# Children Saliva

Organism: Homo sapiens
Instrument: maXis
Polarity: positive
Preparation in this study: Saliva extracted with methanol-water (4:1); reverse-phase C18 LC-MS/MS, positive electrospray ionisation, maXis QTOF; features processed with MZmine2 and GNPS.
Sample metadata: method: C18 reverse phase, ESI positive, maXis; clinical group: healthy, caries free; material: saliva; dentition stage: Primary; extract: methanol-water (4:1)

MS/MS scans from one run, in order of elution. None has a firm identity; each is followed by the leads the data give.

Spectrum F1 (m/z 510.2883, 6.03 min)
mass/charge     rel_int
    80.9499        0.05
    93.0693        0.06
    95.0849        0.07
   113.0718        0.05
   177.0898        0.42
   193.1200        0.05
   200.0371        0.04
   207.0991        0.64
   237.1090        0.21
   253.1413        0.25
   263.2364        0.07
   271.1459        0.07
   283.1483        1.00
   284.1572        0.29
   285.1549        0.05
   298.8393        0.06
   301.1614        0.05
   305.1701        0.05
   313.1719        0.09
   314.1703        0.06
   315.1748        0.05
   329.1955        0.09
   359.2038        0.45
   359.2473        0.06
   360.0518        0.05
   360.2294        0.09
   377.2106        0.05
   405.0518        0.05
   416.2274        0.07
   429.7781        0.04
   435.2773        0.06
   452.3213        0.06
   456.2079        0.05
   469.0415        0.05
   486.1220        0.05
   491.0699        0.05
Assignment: Fragments with one fitting formula: 113.0718 C5H9N2O+, 95.0849 C7H11+, 93.0693 C7H9+.

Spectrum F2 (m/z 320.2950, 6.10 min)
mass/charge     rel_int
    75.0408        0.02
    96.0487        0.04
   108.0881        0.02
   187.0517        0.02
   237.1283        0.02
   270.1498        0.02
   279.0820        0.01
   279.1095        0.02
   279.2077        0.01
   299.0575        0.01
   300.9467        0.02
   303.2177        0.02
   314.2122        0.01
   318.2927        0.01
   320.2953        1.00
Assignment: Ion formula probably C21H38NO+. This scan alone may not settle the call.

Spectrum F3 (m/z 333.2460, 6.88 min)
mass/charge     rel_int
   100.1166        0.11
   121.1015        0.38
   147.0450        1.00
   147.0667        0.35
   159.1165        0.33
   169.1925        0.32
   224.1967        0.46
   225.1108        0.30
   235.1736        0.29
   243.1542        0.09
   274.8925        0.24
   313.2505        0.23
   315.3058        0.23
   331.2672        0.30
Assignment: Fragments with one fitting formula: 121.1015 C9H13+.

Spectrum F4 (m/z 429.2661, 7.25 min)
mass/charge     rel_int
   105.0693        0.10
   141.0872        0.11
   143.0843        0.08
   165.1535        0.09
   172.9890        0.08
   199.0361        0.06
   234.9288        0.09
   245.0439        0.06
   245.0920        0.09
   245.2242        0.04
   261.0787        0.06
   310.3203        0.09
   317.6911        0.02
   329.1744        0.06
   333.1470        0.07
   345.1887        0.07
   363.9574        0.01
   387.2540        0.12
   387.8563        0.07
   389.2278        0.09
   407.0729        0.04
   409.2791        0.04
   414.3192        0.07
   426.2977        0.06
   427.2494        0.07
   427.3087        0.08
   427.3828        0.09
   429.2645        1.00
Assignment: Neutral losses: C2H2O to 387.2540. Fragments with one fitting formula: 105.0693 C8H9+.

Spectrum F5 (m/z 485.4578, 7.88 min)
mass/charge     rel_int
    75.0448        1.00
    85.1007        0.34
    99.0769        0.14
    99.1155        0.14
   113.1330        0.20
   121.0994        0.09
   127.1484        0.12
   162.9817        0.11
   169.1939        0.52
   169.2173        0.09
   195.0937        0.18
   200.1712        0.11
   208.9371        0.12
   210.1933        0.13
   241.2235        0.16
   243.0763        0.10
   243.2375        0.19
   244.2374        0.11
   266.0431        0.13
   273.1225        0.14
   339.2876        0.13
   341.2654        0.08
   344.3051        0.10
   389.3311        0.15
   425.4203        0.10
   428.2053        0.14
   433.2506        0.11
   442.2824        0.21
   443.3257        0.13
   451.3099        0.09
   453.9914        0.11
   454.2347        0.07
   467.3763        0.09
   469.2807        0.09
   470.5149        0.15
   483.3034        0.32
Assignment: Ion formula probably C30H61O4+. Much of the strong signal is not assigned to this ion.

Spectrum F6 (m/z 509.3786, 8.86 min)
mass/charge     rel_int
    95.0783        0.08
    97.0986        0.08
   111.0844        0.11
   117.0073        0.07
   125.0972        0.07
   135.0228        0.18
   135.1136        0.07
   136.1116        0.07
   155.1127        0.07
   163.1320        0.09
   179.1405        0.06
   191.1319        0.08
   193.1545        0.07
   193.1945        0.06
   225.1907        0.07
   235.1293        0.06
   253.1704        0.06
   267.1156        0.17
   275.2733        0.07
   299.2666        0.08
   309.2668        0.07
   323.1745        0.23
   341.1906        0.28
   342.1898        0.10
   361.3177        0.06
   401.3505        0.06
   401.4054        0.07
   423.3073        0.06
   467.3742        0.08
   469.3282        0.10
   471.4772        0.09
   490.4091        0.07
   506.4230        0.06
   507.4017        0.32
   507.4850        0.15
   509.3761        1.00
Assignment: Fragments with one fitting formula: 163.1320 C8H19O3+, 136.1116 C9H14N+.

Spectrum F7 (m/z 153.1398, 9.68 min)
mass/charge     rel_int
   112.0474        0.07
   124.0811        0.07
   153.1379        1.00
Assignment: Ion formula probably C9H17N2+. This scan alone may not settle the call.

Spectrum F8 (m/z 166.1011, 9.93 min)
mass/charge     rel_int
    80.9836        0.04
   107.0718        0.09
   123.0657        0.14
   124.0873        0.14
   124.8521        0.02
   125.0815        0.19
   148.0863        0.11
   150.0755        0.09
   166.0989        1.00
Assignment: Not annotated.

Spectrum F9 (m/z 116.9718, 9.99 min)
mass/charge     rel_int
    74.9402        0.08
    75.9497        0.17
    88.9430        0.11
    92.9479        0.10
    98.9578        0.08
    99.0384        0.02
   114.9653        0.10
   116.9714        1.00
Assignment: Ion formula probably C2H3ClNaO2+.

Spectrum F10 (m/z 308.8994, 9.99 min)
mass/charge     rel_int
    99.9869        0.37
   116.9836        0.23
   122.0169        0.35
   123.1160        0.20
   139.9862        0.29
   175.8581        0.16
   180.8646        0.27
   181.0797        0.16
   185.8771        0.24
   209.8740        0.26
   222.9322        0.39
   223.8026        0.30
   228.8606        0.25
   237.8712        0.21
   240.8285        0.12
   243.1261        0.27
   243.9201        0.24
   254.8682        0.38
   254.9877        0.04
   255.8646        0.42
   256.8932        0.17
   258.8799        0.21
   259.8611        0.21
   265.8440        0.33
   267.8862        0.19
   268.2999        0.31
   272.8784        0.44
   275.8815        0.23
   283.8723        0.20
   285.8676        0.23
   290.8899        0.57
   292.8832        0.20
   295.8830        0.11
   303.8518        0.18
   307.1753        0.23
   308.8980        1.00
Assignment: Neutral losses: 2 H2O to 272.8784, 3 H2O to 254.8682.
